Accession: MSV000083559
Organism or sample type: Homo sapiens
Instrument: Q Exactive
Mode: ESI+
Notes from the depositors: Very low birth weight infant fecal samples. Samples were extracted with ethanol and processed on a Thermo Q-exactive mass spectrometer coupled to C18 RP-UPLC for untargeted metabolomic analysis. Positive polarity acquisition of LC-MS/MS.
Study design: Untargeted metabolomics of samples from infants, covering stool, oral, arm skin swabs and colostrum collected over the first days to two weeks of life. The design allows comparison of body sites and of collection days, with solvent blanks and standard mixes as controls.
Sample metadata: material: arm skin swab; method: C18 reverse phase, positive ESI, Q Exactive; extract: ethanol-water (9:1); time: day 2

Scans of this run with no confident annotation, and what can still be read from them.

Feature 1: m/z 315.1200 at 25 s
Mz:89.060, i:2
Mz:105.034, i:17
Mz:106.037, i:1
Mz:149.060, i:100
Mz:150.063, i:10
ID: No confident formula. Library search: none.

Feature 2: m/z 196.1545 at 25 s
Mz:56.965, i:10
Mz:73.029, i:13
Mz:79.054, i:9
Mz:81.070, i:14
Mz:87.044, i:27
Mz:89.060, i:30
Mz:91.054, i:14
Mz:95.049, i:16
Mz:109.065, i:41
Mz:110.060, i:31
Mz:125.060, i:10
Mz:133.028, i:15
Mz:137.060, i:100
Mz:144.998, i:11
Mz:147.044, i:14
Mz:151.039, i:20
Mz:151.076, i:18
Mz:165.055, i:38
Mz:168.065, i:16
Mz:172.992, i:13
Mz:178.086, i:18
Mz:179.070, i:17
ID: The ion is C8H22NO4+. A better scan would help confirm this. Some main peaks are unassigned, so the spectrum may be mixed.

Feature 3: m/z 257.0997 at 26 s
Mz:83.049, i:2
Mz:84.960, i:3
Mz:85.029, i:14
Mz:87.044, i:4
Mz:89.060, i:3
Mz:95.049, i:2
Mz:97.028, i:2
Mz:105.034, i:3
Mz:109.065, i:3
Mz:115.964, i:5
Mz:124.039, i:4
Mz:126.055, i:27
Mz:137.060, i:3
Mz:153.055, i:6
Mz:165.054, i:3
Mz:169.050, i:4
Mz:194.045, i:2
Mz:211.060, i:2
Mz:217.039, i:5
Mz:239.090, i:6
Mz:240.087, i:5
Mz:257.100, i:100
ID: The ion is C10H18NaO6+. This ion alone may not settle the call.

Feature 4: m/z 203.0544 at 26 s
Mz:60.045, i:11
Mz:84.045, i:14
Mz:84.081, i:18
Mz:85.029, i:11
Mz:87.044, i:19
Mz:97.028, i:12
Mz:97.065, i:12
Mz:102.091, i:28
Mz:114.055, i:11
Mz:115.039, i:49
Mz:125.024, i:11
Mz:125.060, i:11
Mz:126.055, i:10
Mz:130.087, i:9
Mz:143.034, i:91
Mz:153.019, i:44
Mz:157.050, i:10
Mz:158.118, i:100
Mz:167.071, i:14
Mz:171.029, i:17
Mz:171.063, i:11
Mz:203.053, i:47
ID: Losses from the precursor: CH4O to 171.029, C2H4O2 to 143.034. Fragments with one fitting formula: 115.039 C5H7O3+, 87.044 C4H7O2+, 85.029 C4H5O2+, 84.045 C4H6NO+, 60.045 C2H6NO+. No confident formula. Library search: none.

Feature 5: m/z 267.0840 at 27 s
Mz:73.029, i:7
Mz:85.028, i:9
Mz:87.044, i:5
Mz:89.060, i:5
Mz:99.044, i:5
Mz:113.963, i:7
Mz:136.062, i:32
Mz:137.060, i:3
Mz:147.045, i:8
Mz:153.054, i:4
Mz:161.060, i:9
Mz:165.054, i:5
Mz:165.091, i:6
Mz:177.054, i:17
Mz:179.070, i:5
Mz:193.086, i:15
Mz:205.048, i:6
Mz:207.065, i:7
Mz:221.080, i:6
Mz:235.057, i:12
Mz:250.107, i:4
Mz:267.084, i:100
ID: Best ion formula, uncertain: C11H16NaO6+. A better scan would help confirm this. Estimated probability 0.74.
Fragment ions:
  73.029 = C3H5O2+ (loss of C8H11NaO4)
  85.028 = C4H5O2+ (loss of C7H11NaO4)
  87.044 = C4H7O2+ (loss of C7H9NaO4)
  89.060 = C4H9O2+ (loss of C7H7NaO4)
  99.044 = C5H7O2+ (loss of C6H9NaO4)
  137.060 = C8H9O2+ (loss of C3H7NaO4)
  147.045 = C9H7O2+ (loss of C2H9NaO4)
  153.054 = C8H9O3+ (loss of C3H7NaO3)
  161.060 = C10H9O2+ (loss of CH7NaO4)
  165.054 = C9H9O3+ (loss of C2H7NaO3)
  165.091 = C10H13O2+ (loss of CH3NaO4)
  177.054 = C10H9O3+ (loss of CH7NaO3)
  179.070 = C10H11O3+ (loss of CH5NaO3)
  193.086 = C11H13O3+ (loss of H3NaO3)
  205.048 = C9H10NaO4+ (loss of C2H6O2)
  207.065 = C11H11O4+ (loss of H5NaO2)
  235.057 = C10H12NaO5+ (loss of CH4O)
  267.084 = precursor

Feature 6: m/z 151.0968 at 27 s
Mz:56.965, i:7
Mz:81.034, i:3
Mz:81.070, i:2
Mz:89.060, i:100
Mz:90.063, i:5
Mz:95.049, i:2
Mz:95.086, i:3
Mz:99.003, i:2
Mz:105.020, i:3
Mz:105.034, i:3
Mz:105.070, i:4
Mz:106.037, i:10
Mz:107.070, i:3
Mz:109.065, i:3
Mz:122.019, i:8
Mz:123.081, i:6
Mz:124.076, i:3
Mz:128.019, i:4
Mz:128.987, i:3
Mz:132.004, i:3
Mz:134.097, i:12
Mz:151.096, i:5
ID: Ion C6H15O4+, likely [M+H]+ of C6H14O4; structure open. A better scan would help confirm this. Estimated probability 0.83.
Fragment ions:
  89.060 = C4H9O2+ (loss of C2H6O2)
  151.096 = precursor
Possible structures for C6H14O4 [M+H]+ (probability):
  Triethylene glycol, OCCOCCOCCO, p=42%
  1-[2-(2-hydroxyethoxy)ethoxy]ethanol, CC(O)OCCOCCO, p=3%
  none of these, p=55%

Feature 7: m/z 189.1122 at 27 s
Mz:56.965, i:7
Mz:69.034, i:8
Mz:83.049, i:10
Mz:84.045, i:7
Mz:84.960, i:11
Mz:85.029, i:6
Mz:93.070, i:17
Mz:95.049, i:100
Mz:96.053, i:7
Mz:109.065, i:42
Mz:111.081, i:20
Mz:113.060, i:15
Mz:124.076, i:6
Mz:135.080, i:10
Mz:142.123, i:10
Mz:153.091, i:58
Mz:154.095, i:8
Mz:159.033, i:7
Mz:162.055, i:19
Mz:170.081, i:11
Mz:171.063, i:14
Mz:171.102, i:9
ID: Ion C9H17O4+, likely [M+H]+ of C9H16O4; structure open. Estimated probability 0.81.
Fragment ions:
  69.034 = C4H5O+ (loss of C5H12O3)
  83.049 = C5H7O+ (loss of C4H10O3)
  85.029 = C4H5O2+ (loss of C5H12O2)
  93.070 = C7H9+ (loss of C2H8O4)
  95.049 = C6H7O+ (loss of C3H10O3)
  109.065 = C7H9O+ (loss of C2H8O3)
  111.081 = C7H11O+ (loss of C2H6O3)
  113.060 = C6H9O2+ (loss of C3H8O2)
  135.080 = C9H11O+ (loss of 3 H2O)
  153.091 = C9H13O2+ (loss of 2 H2O)
  171.102 = C9H15O3+ (loss of H2O)

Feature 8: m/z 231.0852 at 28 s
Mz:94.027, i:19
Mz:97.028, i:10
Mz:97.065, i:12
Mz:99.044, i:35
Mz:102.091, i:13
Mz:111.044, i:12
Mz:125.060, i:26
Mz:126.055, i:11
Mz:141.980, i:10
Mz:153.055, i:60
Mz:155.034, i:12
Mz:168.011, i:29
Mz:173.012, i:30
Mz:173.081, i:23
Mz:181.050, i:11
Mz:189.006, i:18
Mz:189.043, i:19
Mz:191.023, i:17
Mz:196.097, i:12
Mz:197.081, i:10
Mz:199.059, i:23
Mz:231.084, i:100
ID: The ion is C8H16NaO6+. A better scan would help confirm this.

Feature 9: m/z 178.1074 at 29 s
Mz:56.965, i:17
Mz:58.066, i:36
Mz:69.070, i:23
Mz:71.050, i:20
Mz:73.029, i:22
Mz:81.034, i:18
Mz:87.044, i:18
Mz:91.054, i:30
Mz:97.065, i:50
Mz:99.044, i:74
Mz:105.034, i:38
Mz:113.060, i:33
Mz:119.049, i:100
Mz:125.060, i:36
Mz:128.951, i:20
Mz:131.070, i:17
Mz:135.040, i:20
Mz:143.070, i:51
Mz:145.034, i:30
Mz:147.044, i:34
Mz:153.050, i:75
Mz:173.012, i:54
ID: The ion is C7H16NO4+.

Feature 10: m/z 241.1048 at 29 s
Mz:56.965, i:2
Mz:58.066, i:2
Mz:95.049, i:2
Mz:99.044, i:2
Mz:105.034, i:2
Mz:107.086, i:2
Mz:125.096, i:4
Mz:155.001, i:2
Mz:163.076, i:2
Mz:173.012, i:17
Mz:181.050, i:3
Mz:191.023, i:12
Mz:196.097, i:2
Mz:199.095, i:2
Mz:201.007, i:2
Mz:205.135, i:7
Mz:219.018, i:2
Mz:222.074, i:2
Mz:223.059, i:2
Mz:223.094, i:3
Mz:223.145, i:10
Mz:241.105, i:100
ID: Best ion formula, uncertain: C10H18NaO5+. This ion alone may not settle the call.

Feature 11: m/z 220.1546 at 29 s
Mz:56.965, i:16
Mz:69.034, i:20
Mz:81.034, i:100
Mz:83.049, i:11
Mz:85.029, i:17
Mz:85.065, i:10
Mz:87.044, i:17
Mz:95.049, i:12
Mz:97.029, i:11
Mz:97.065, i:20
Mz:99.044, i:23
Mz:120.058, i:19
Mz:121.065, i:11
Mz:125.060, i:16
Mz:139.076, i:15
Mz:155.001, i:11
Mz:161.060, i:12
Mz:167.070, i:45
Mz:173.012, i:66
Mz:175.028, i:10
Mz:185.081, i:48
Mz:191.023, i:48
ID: Best ion formula, uncertain: C10H22NO4+. Estimated probability 0.77.
Fragment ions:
  69.034 = C4H5O+ (loss of C6H17NO3)
  81.034 = C5H5O+ (loss of C5H17NO3)
  83.049 = C5H7O+ (loss of C5H15NO3)
  85.029 = C4H5O2+ (loss of C6H17NO2)
  85.065 = C5H9O+ (loss of C5H13NO3)
  87.044 = C4H7O2+ (loss of C6H15NO2)
  95.049 = C6H7O+ (loss of C4H15NO3)
  97.029 = C5H5O2+ (loss of C5H17NO2)
  97.065 = C6H9O+ (loss of C4H13NO3)
  99.044 = C5H7O2+ (loss of C5H15NO2)
  120.058 = C8H8O+•
  121.065 = C8H9O+ (loss of C2H13NO3)
  125.060 = C7H9O2+ (loss of C3H13NO2)
  139.076 = C8H11O2+ (loss of C2H11NO2)

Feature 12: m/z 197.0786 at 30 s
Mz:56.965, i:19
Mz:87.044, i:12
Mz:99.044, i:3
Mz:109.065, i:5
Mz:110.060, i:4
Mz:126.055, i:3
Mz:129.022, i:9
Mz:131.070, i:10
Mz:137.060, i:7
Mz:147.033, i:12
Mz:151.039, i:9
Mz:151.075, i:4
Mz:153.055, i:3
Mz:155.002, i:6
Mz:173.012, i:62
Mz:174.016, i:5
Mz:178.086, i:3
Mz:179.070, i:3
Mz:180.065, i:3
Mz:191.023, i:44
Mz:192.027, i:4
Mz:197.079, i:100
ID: Best ion formula, uncertain: C8H14NaO4+. A better scan would help confirm this. Some main peaks are unassigned, so the spectrum may be mixed.

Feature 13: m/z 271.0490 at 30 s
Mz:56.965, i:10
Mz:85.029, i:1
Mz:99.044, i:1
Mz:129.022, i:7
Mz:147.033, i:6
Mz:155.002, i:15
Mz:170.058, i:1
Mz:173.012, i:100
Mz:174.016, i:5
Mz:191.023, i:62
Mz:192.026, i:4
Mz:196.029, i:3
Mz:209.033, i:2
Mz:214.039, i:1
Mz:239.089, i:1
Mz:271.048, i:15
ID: Reads as metal adduct ion. Estimated probability 0.67.

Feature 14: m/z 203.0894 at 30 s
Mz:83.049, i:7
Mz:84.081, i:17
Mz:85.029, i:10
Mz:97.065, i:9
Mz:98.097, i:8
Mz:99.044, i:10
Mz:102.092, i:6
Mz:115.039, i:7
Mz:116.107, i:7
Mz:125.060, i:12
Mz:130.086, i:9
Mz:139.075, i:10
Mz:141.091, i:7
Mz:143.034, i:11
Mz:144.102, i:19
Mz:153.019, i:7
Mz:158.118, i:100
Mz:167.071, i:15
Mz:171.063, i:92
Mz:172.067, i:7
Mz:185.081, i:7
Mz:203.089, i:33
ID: Losses from the precursor: CH4O to 171.063. Fragments with one fitting formula: 98.097 C6H12N+, 84.081 C5H10N+. Possible markers: 84.081 (lysine or pipecolate immonium). No confident formula. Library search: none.

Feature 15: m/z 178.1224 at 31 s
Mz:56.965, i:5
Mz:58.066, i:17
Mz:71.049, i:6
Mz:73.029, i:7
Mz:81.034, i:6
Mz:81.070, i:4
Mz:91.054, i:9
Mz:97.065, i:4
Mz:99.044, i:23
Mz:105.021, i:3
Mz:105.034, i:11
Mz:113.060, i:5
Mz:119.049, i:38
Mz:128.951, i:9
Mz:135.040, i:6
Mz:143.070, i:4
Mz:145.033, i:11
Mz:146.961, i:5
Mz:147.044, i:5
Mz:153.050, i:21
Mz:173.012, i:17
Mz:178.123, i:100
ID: Likely trimethyl(phenacyl)azanium, C[N+](C)(C)CC(=O)c1ccccc1 (C11H16NO, [M]+).

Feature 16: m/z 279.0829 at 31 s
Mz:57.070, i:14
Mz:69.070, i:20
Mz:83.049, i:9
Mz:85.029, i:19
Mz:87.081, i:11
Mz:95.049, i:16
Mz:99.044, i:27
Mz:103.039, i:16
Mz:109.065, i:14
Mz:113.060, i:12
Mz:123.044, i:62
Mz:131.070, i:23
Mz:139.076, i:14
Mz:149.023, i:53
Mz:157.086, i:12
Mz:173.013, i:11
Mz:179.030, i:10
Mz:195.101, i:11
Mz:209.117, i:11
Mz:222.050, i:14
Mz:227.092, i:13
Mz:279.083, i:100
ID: Best ion formula, uncertain: C12H16NaO6+. A better scan would help confirm this. Estimated probability 0.84.
Fragment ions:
  57.070 = C4H9+
  69.070 = C5H9+
  83.049 = C5H7O+ (loss of C7H9NaO5)
  85.029 = C4H5O2+ (loss of C8H11NaO4)
  87.081 = C5H11O+ (loss of C7H5NaO5)
  95.049 = C6H7O+ (loss of C6H9NaO5)
  99.044 = C5H7O2+ (loss of C7H9NaO4)
  103.039 = C4H7O3+ (loss of C8H9NaO3)
  109.065 = C7H9O+ (loss of C5H7NaO5)
  113.060 = C6H9O2+ (loss of C6H7NaO4)
  123.044 = C7H7O2+ (loss of C5H9NaO4)
  131.070 = C6H11O3+ (loss of C6H5NaO3)
  139.076 = C8H11O2+ (loss of C4H5NaO4)
  149.023 = C8H5O3+ (loss of C4H11NaO3)
  157.086 = C8H13O3+ (loss of C4H3NaO3)
  195.101 = C11H15O3+ (loss of CHNaO3)
  222.050 = C9H11NaO5+•
  227.092 = C11H15O5+ (loss of CHNaO)
  279.083 = precursor
Possible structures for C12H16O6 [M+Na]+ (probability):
  phenylglucoside, OCC1OC(Oc2ccccc2)C(O)C(O)C1O, p=18%
  2-(hydroxymethyl)-5-(4-methoxyphenoxy)oxolane-3,4-diol, COc1ccc(OC2OC(CO)C(O)C2O)cc1, p=4%
  2-(hydroxymethyl)-5-(2-methoxyphenoxy)oxolane-3,4-diol, COc1ccccc1OC1OC(CO)C(O)C1O, p=3%
  none of these, p=75%

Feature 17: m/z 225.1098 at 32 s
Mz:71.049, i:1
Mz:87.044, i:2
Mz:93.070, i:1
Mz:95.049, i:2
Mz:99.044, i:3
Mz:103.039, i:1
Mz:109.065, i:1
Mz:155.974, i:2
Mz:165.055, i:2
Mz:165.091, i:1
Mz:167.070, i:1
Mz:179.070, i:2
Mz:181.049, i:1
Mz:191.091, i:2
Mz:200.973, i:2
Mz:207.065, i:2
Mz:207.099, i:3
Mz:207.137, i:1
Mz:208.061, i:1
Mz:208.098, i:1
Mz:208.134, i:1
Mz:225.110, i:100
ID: Best ion formula, uncertain: C10H18NaO4+. A better scan would help confirm this.

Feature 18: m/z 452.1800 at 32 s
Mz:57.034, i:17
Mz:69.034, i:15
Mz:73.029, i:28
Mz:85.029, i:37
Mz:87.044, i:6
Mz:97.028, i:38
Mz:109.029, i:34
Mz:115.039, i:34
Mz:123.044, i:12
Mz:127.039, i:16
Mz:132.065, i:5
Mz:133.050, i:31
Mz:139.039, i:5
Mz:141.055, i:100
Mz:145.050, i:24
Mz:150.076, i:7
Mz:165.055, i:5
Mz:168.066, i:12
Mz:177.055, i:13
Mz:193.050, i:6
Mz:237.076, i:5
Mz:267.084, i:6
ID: Tentatively COc1cc(OC2OC(COC3OCC(O)(CO)C3O)C(O)C(O)C2O)ccc1O or a related isomer (C18H26O12, [M+NH4]+). Estimated probability 0.52.
Fragment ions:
  57.034 = C3H5O+
  69.034 = C4H5O+
  73.029 = C3H5O2+
  85.029 = C4H5O2+
  87.044 = C4H7O2+
  97.028 = C5H5O2+
  109.029 = C6H5O2+
  115.039 = C5H7O3+
  123.044 = C7H7O2+
  127.039 = C6H7O3+
  133.050 = C5H9O4+
  139.039 = C7H7O3+
  141.055 = C7H9O3+
  145.050 = C6H9O4+
  150.076 = C5H12NO4+
  165.055 = C9H9O3+
  168.066 = C8H10NO3+
  177.055 = C10H9O3+
  193.050 = C10H9O4+
  237.076 = C12H13O5+
Possible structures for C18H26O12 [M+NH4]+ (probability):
  COc1cc(OC2OC(COC3OCC(O)(CO)C3O)C(O)C(O)C2O)ccc1O, p=32%
  COc1cc(OC2OC(CO)C(O)C(O)C2OC2OCC(O)(CO)C2O)ccc1O, p=5%
  none of these, p=63%

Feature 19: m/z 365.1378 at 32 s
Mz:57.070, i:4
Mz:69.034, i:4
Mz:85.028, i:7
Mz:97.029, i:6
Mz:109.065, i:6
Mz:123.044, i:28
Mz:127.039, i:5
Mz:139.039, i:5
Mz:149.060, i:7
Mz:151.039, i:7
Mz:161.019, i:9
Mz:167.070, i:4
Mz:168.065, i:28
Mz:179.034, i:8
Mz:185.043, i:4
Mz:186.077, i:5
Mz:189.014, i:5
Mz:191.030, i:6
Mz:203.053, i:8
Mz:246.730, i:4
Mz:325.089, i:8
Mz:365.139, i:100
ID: Fragments with one fitting formula: 127.039 C6H7O3+, 109.065 C7H9O+, 85.028 C4H5O2+, 57.070 C4H9+. Ranked ion formulas (unconfirmed): C14H25N2O7S+, score 0.16. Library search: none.

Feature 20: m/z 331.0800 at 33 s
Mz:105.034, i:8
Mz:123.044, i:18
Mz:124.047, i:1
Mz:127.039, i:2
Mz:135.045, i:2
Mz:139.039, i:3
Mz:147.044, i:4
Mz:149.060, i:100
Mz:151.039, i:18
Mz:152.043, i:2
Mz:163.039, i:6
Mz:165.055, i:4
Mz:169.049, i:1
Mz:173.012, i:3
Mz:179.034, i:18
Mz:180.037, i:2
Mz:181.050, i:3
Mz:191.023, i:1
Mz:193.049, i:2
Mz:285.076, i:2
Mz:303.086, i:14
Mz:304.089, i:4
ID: Losses from the precursor: CO to 303.086. Ranked ion formulas (unconfirmed): C17H15O7+, score 0.66. Under C17H15O7+: assigned ions: 303.086 C16H15O6+, 179.034 C9H7O4+, 165.055 C9H9O3+, 163.039 C9H7O3+, 151.039 C8H7O3+, 149.060 C9H9O2+, 123.044 C7H7O2+, 105.034 C7H5O+. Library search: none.

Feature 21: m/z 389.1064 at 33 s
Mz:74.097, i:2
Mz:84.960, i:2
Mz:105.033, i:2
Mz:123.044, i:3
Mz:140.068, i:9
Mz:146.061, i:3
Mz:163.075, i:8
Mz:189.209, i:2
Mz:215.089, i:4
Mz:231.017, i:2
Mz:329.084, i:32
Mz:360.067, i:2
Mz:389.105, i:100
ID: Ion C14H22NaO11+, likely [M+Na]+ of C14H22O11; structure open. This ion alone may not settle the call. Estimated probability 0.84.
Fragment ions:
  105.033 = C7H5O+
  123.044 = C7H7O2+
  163.075 = C10H11O2+
  215.089 = C8H16NaO5+ (loss of C6H6O6)
  329.084 = C12H18NaO9+ (loss of C2H4O2)
  389.105 = precursor

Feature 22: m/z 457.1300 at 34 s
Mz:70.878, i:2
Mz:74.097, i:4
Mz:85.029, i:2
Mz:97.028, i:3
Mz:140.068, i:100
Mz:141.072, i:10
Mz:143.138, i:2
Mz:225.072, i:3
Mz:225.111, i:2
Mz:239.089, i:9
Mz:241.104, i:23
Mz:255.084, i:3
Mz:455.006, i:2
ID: The ion is C18H26NaO12+. This ion alone may not settle the call. Some main peaks are unassigned, so the spectrum may be mixed.
